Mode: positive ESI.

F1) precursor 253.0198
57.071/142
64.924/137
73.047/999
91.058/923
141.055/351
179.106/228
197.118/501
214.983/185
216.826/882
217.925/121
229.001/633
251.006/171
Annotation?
Reads as iron adduct ion (FeC7H17O4S+). This scan alone may not settle the call. Estimated probability 0.90. Elutes at 986 s.

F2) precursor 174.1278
57.070/27 C4H9+
63.954/28
88.022/176
118.066/87 C8H8N+ loss of C4H8
132.081/236 C9H10N+ loss of C3H6
145.089/48 C10H11N+•
159.104/74 C11H13N+•
174.128/999 precursor
Identity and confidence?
Likely 2,2,4-Trimethyl-1,2-dihydroquinoline, CC1=CC(C)(C)Nc2ccccc21 (C12H15N, [M+H]+). Likely class: Quinolines and derivatives. Estimated probability 0.90. Elutes at 987 s.
Chance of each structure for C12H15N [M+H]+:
- 2,2,4-Trimethyl-1,2-dihydroquinoline, CC1=CC(C)(C)Nc2ccccc21: 90%
- none of these: 10%

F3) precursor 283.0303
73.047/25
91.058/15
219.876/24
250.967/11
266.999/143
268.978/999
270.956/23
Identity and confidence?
Likely inorganic or metal-containing ion. Estimated probability 0.80. Elutes at 988 s.

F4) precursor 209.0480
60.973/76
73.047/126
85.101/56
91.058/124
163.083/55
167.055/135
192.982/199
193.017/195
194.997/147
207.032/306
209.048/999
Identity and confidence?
Likely siloxane background ion. Estimated probability 0.95. Elutes at 989 s.

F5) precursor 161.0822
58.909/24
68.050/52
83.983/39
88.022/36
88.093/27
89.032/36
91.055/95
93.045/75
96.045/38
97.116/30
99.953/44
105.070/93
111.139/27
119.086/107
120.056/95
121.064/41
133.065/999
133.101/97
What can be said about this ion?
Best ion formula, uncertain: C8H9N4+. Much of the strong signal is not assigned to this ion. Elutes at 990 s.

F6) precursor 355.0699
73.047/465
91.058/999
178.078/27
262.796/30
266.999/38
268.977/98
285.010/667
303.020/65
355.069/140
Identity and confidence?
Likely siloxane background ion. Estimated probability 0.95. Elutes at 990 s.

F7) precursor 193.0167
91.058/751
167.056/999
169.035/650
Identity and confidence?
Likely siloxane background ion. Estimated probability 0.95. Elutes at 991 s.

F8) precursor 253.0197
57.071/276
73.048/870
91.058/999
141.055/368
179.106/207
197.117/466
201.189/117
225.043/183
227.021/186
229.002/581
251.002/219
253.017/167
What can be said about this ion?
Reads as iron adduct ion (FeC7H17O4S+). This scan alone may not settle the call. Estimated probability 0.90. Elutes at 991 s.

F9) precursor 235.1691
57.071/365 C4H9+
169.848/78
179.107/316 C11H15O2+ loss of C4H8
224.153/94
235.169/999 precursor
Annotation?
[M+H]+ of C15H22O2; a weak lead is 3,5-Ditert-butyl-4-hydroxybenzaldehyde, CC(C)(C)c1cc(C=O)cc(C(C)(C)C)c1O or something close to it. Estimated probability 0.52. Elutes at 991 s.
Chance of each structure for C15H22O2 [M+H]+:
- 3,5-Ditert-butyl-4-hydroxybenzaldehyde, CC(C)(C)c1cc(C=O)cc(C(C)(C)C)c1O: 41%
- 3,5-Di-tert-butylsalicylaldehyde, CC(C)(C)c1cc(C=O)c(O)c(C(C)(C)C)c1: 7%
- none of these: 52%

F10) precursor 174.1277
71.061/23
75.044/27
88.022/166
93.055/37
118.065/79 C8H8N+ loss of C4H8
131.072/23
132.081/198 C9H10N+ loss of C3H6
144.081/37 C10H10N+ loss of C2H6
145.089/51 C10H11N+•
158.096/48 C11H12N+ loss of CH4
159.104/91 C11H13N+•
174.128/999 precursor
What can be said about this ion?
Likely 2,2,4-Trimethyl-1,2-dihydroquinoline, CC1=CC(C)(C)Nc2ccccc21 (C12H15N, [M+H]+). Estimated probability 0.81. Elutes at 993 s.
Chance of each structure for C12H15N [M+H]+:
- 2,2,4-Trimethyl-1,2-dihydroquinoline, CC1=CC(C)(C)Nc2ccccc21: 81%
- none of these: 19%

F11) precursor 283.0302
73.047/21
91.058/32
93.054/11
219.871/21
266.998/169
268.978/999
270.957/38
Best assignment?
Likely inorganic or metal-containing ion. Estimated probability 0.80. Elutes at 993 s.

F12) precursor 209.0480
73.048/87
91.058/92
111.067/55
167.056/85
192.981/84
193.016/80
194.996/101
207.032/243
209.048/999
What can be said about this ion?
Likely siloxane background ion. Estimated probability 0.95. Elutes at 994 s.

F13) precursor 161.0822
54.035/127 C3H4N+
68.050/490 C4H6N+ loss of C4H3N3
69.045/99 C3H5N2+ loss of C5H4N2
79.030/256 C4H3N2+ loss of C4H6N2
92.050/105 C6H6N+ loss of C2H3N3
93.045/813 C5H5N2+ loss of C3H4N2
95.061/233 C5H7N2+ loss of C3H2N2
96.045/267
105.070/107
111.055/93
119.061/191 C7H7N2+ loss of CH2N2
119.086/94
120.056/918 C6H6N3+ loss of C2H3N
121.064/326 C6H7N3+•
133.065/941
133.101/102
134.071/199 C7H8N3+ loss of HCN
161.082/999 precursor
Annotation?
The ion is C8H9N4+. Estimated probability 1.00. Elutes at 995 s.

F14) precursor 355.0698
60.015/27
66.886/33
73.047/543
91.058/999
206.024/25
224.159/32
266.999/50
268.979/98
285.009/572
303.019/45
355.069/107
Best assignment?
Likely siloxane background ion. Estimated probability 0.95. Elutes at 996 s.

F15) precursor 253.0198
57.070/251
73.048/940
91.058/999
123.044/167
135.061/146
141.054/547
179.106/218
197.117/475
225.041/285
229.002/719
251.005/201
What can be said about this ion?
Reads as iron adduct ion (FeC7H17O4S+). Estimated probability 0.92. Elutes at 996 s.

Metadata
MS platform: Q Exactive HF
Run type: blank
Method: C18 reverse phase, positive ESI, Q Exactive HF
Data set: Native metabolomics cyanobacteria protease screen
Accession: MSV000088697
